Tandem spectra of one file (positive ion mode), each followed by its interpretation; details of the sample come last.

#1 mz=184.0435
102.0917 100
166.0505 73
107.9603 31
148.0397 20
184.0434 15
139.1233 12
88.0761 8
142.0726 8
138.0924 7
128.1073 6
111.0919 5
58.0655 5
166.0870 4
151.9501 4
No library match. No formula scored well. Elutes at 8.6 min.

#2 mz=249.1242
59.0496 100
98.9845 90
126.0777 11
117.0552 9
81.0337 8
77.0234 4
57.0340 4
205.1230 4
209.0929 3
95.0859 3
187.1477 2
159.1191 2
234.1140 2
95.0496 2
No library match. No formula scored well. Fragments with one fitting formula: 117.0552 C5H9O3+, 81.0337 C5H5O+, 59.0496 C3H7O+. Elutes at 8.6 min.

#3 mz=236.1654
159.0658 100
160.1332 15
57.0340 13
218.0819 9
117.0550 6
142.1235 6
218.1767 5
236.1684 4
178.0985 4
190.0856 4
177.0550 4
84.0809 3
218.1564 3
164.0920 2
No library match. No formula scored well. Fragments with one fitting formula: 142.1235 C8H16NO+, 57.0340 C3H5O+. Elutes at 8.6 min.

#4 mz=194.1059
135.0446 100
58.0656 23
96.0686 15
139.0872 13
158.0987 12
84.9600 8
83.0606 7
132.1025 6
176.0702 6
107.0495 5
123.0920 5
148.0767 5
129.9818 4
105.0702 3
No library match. No formula scored well. Fragments with one fitting formula: 139.0872 C7H11N2O+, 58.0656 C3H8N+. Elutes at 8.6 min.

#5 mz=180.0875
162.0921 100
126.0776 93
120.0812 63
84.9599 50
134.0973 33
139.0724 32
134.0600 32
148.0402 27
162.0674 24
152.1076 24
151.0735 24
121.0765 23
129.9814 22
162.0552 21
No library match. No formula scored well. Fragments with one fitting formula: 134.0600 C8H8NO+. Elutes at 8.6 min.

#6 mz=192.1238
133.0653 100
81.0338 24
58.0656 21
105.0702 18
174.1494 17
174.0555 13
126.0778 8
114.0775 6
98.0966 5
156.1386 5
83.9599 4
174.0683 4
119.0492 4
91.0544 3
Ion formula probably C8H18NO4+. The call may need more than this one scan. Elutes at 8.6 min.

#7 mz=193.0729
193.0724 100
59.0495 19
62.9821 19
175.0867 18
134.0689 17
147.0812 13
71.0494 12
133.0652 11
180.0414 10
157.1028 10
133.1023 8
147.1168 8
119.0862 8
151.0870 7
Ion formula probably C8H9N4O2+. A better scan would help confirm this. Elutes at 8.6 min.

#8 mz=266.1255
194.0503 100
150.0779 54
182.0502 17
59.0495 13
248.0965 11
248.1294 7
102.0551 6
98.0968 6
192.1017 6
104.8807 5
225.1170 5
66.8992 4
Ion formula C11H16N5O3+; adduct and structure open. A better scan would help confirm this. Elutes at 8.6 min.

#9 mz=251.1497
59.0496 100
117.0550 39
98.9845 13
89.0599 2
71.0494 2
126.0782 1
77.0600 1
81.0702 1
Likely formula C11H22O6 ([M+H]+, ion C11H23O6+). Elutes at 8.6 min.
Assigned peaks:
59.0496 C3H7O+
117.0550 C5H9O3+

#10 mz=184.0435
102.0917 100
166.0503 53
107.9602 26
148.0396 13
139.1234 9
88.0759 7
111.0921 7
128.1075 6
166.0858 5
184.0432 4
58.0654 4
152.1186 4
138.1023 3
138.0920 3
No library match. No formula scored well. Elutes at 8.6 min.

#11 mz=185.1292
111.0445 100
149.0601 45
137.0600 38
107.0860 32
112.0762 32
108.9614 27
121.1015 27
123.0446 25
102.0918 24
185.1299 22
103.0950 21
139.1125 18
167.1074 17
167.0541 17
Ion formula probably C9H17N2O2+. Elutes at 8.6 min.
Assigned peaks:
102.0918 C5H12NO+ loss of C4H5NO
107.0860 C8H11+ loss of CH6N2O2
111.0445 C6H7O2+ loss of C3H10N2
112.0762 C6H10NO+ loss of C3H7NO
185.1299 C9H17N2O2+ precursor

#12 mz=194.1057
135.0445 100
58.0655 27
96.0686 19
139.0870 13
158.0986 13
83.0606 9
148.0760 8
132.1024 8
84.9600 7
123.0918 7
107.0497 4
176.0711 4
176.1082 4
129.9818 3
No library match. No formula scored well. Fragments with one fitting formula: 139.0870 C7H11N2O+, 123.0918 C7H11N2+, 83.0606 C4H7N2+, 58.0655 C3H8N+. Elutes at 8.6 min.

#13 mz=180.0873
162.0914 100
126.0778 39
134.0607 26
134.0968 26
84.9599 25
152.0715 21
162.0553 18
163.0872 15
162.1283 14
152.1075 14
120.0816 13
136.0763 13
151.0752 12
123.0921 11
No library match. No formula scored well. Elutes at 8.7 min.

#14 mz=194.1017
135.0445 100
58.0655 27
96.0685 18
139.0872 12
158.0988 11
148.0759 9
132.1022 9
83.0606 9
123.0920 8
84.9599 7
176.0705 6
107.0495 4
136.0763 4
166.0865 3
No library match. No formula scored well. Fragments with one fitting formula: 132.1022 C6H14NO2+, 83.0606 C4H7N2+, 58.0655 C3H8N+. Elutes at 8.7 min.

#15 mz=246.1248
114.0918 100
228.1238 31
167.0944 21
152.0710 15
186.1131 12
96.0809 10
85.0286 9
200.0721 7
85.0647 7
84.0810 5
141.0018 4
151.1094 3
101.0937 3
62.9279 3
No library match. No formula scored well. Fragments with one fitting formula: 152.0710 C8H10NO2+, 114.0918 C6H12NO+, 96.0809 C6H10N+, 85.0647 C5H9O+, 85.0286 C4H5O2+. Elutes at 8.7 min.

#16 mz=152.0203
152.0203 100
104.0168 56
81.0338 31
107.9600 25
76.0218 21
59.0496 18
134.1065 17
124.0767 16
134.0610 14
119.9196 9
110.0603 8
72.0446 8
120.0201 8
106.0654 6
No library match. No formula scored well. Neutral losses: CH4S to 104.0168. Elutes at 8.7 min.

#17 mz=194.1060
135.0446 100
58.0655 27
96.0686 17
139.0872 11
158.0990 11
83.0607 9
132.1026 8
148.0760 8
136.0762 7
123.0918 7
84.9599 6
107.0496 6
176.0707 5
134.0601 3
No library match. No formula scored well. Fragments with one fitting formula: 139.0872 C7H11N2O+, 136.0762 C8H10NO+, 123.0918 C7H11N2+, 83.0607 C4H7N2+, 58.0655 C3H8N+. Elutes at 8.7 min.

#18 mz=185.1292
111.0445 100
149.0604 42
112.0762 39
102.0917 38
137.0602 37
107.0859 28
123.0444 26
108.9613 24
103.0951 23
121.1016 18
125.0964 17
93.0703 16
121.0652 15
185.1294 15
Ion formula probably C9H17N2O2+. Elutes at 8.7 min.
Assigned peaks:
93.0703 C7H9+ loss of C2H8N2O2
102.0917 C5H12NO+ loss of C4H5NO
107.0859 C8H11+ loss of CH6N2O2
111.0445 C6H7O2+ loss of C3H10N2
112.0762 C6H10NO+ loss of C3H7NO
121.0652 C8H9O+ loss of CH8N2O
125.0964 C8H13O+ loss of CH4N2O
185.1294 C9H17N2O2+ precursor

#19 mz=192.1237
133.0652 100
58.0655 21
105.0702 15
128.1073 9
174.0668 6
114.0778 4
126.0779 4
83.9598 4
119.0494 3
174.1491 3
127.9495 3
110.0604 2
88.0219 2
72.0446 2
Ion formula probably C8H18NO4+. The call may need more than this one scan. Elutes at 8.7 min.

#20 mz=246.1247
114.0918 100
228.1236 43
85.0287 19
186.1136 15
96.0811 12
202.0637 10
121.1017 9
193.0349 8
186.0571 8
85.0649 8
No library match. No formula scored well. Fragments with one fitting formula: 121.1017 C9H13+, 114.0918 C6H12NO+, 96.0811 C6H10N+, 85.0649 C5H9O+, 85.0287 C4H5O2+. Elutes at 8.8 min.

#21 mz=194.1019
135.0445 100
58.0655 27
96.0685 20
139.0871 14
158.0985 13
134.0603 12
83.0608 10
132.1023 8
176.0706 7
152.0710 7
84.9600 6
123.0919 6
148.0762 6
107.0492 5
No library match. No formula scored well. Fragments with one fitting formula: 132.1023 C6H14NO2+, 123.0919 C7H11N2+, 83.0608 C4H7N2+, 58.0655 C3H8N+. Elutes at 8.8 min.

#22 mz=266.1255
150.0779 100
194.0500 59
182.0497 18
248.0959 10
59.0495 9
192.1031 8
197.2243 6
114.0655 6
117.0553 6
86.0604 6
Likely formula C11H15N5O3 ([M+H]+, ion C11H16N5O3+). A better scan would help confirm this. Elutes at 8.8 min.
Ranked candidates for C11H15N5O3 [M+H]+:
N6-Methyl-deoxyadenosine, CNc1ncnc2c1ncn2C1CC(O)C(CO)O1: 0.20
not listed: 0.80
Assigned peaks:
59.0495 C3H7O+
86.0604 C4H8NO+
117.0553 C5H9O3+
150.0779 C6H8N5+

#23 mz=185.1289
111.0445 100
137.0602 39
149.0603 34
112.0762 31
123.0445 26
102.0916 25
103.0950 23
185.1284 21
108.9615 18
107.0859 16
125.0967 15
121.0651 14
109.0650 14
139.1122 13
Ion formula probably C9H17N2O2+. Elutes at 8.8 min.
Assigned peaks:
102.0916 C5H12NO+ loss of C4H5NO
107.0859 C8H11+ loss of CH6N2O2
109.0650 C7H9O+ loss of C2H8N2O
111.0445 C6H7O2+ loss of C3H10N2
112.0762 C6H10NO+ loss of C3H7NO
121.0651 C8H9O+ loss of CH8N2O
125.0967 C8H13O+ loss of CH4N2O
185.1284 C9H17N2O2+ precursor

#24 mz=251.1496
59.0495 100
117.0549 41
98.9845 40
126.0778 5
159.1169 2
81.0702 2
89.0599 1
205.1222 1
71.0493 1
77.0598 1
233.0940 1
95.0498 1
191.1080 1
Likely formula C11H22O6 ([M+H]+, ion C11H23O6+). Elutes at 8.8 min.
Assigned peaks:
59.0495 C3H7O+
117.0549 C5H9O3+

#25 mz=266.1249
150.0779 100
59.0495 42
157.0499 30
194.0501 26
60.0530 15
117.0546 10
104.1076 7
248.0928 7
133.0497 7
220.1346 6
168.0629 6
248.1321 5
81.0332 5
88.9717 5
Ion formula probably C11H16N5O3+. Elutes at 8.8 min.
Ranked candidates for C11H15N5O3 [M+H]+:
N6-Methyl-deoxyadenosine, CNc1ncnc2c1ncn2C1CC(O)C(CO)O1: 0.18
2-(hydroxymethyl)-5-(6-imino-3-methylpurin-9-yl)oxolan-3-ol, Cn1cnc(=N)c2ncn(C3CC(O)C(CO)O3)c21: 0.07
not listed: 0.75
Assigned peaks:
59.0495 C3H7O+
81.0332 C5H5O+
117.0546 C5H9O3+
150.0779 C6H8N5+

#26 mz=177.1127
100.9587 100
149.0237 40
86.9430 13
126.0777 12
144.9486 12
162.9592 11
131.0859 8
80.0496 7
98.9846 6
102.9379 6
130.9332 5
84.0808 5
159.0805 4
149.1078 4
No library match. No formula scored well. Fragments with one fitting formula: 80.0496 C5H6N+. Elutes at 8.8 min.

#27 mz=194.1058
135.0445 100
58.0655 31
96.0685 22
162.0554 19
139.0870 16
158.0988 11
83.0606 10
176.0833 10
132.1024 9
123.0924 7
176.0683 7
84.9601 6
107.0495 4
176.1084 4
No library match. No formula scored well. Fragments with one fitting formula: 139.0870 C7H11N2O+, 123.0924 C7H11N2+, 83.0606 C4H7N2+, 58.0655 C3H8N+. Elutes at 8.8 min.

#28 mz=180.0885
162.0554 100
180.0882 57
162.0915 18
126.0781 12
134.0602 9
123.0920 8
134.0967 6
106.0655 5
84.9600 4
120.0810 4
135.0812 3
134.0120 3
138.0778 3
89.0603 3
Ion formula probably C7H10N5O+. Elutes at 8.8 min.

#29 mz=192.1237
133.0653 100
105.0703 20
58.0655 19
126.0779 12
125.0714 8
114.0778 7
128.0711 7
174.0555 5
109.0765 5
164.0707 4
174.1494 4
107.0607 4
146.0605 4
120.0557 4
Ion formula probably C8H18NO4+. The call may need more than this one scan. Elutes at 8.9 min.

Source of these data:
Instrument: Q Exactive
Preparation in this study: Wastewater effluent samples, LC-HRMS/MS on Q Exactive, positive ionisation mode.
Method: positive mode LC-MS/MS Q Exactive
Material: wastewater effluent
Project: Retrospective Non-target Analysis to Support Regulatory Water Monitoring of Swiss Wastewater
Keywords: wastewater, wastewater effluent
